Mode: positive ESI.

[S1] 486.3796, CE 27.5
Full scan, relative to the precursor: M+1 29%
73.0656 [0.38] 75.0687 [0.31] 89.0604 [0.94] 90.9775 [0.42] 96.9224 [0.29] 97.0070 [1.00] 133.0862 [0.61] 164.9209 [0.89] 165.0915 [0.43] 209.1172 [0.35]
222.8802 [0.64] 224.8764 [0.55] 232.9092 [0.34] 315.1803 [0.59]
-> Best ion formula, uncertain: C27H52NO6+. This scan alone may not settle the call. Much of the strong signal is not assigned to this ion. Eluted at 2.5 min.

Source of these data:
Organism or sample type: Homo sapiens
MS platform: Thermo Q Exactive Orbitrap
Study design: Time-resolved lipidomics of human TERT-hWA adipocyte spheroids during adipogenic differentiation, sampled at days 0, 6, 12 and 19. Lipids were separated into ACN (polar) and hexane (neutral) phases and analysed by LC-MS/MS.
Time: day 12
Extract: ACN phase
Treatment: adipogenic differentiation cocktail
Strain: TERT-hWA
Method: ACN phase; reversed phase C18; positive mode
Material: Adipocyte spheroids
Study: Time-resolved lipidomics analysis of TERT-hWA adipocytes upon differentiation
